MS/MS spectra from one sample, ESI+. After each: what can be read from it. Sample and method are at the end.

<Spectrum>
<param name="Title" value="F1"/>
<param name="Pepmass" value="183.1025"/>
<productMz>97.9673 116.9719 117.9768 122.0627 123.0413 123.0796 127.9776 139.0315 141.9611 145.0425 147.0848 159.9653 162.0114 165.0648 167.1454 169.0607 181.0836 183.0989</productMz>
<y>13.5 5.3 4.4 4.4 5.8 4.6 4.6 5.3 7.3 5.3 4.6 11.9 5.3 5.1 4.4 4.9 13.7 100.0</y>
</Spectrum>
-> Best ion formula, uncertain: C10H15O3+. This scan alone may not settle the call. RT = 81 s

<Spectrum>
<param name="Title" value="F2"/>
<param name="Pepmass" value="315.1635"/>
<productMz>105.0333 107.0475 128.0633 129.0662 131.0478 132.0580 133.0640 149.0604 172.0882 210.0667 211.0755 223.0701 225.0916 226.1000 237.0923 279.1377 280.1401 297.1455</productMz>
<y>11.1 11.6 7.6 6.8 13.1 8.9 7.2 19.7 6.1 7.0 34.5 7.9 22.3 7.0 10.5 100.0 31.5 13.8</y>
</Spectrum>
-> Likely metal adduct ion. Confidence 0.55. RT = 160 s

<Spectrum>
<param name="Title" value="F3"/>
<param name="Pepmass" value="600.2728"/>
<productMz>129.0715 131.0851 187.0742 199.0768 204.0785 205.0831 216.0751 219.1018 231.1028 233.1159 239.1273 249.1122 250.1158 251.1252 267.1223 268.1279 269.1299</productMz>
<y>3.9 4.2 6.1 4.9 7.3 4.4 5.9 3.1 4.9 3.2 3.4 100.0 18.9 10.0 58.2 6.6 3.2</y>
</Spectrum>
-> Peaks explained: 267.1223 C14H19O5+, 251.1252 C14H19O4+, 249.1122 C14H17O4+, 205.0831 C12H13O3+, 204.0785 C15H10N+, 187.0742 C12H11O2+. Tentatively Lyoniresinol 9'-glucoside, COc1cc(C2c3c(cc(OC)c(O)c3OC)CC(CO)C2COC2OC(CO)C(O)C(O)C2O)cc(OC)c1O or a related isomer (C28H38O13, [M+NH4]+). Class: Lignan glycosides. Confidence 0.55. RT = 160 s.
Ranked candidates for C28H38O13 [M+NH4]+: 0.55 Lyoniresinol 9'-glucoside, COc1cc(C2c3c(cc(OC)c(O)c3OC)CC(CO)C2COC2OC(CO)C(O)C(O)C2O)cc(OC)c1O | 0.17 Lyoniresinol 9-glucoside, COc1cc(C2c3c(cc(OC)c(O)c3OC)CC(COC3OC(CO)C(O)C(O)C3O)C2CO)cc(OC)c1O | 0.28 not listed

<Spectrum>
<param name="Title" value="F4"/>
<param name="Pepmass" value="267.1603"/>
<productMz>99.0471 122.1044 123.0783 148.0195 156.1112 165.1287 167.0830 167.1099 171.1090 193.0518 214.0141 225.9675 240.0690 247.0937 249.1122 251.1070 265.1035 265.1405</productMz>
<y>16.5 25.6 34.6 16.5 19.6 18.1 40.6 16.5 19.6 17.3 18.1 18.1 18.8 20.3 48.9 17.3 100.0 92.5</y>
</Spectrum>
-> Best ion formula, uncertain: C15H23O4+. This scan alone may not settle the call. RT = 165 s

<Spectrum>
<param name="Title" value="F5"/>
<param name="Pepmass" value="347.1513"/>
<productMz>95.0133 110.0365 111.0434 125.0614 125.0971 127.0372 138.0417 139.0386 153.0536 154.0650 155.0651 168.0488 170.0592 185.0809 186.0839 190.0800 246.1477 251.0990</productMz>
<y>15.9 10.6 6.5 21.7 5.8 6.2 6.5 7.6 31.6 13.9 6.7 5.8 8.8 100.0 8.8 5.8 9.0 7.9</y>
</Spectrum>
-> Best ion formula, uncertain: C19H23O6+. This scan alone may not settle the call. Confidence 0.69. RT = 135 s

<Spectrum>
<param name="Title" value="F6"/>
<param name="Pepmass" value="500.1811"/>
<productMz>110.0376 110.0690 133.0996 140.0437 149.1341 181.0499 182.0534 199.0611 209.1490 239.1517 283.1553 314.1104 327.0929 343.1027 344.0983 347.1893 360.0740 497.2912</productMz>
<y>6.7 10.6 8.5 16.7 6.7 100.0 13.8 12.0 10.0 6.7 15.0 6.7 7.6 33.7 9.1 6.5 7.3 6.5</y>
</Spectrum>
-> Peaks explained: 344.0983 C14H18NO9+, 343.1027 C15H19O9+, 181.0499 C9H9O4+, 133.0996 C10H13+. Best ion formula, uncertain: C22H30NO12+. Confidence 0.58. RT = 169 s.
Ranked candidates for C22H26O12 [M+NH4]+: 0.35 4-Hydroxy-2-methoxyphenol 1-O-(6-O-syringoyl)glucoside, COc1cc(O)ccc1OC1OC(COC(=O)c2cc(OC)c(O)c(OC)c2)C(O)C(O)C1O | 0.05 COc1cc(OC2OC(COC(=O)c3cc(OC)c(O)c(OC)c3)C(O)C(O)C2O)ccc1O | 0.60 not listed

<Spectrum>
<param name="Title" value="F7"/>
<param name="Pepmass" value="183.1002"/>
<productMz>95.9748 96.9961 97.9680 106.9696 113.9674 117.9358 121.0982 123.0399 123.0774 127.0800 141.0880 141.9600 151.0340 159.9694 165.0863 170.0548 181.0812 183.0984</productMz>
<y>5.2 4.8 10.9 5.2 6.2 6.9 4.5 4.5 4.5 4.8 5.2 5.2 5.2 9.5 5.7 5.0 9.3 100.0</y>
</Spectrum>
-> Best ion formula, uncertain: C10H15O3+. This scan alone may not settle the call. RT = 77 s

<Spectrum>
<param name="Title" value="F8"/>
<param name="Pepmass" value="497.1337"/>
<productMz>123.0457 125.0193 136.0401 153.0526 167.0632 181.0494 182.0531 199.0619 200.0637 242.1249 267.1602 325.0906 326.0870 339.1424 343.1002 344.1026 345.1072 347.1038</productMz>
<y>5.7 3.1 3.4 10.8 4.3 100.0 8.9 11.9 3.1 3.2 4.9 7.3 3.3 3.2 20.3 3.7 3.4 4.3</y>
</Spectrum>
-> Tentatively COc1cc(C(=O)OCC2OC(Oc3cc(C(=O)O)ccc3O)C(O)C(O)C2O)cc(OC)c1O or a related isomer (C22H24O13, [M+H]+). Class: Tannins. Confidence 0.52. RT = 172 s

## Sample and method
Sample origin: Homo sapiens
Instrument: maXis
Study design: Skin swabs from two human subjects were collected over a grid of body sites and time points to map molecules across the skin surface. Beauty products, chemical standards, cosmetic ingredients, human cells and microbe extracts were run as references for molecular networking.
Material: skin swab
Dataset: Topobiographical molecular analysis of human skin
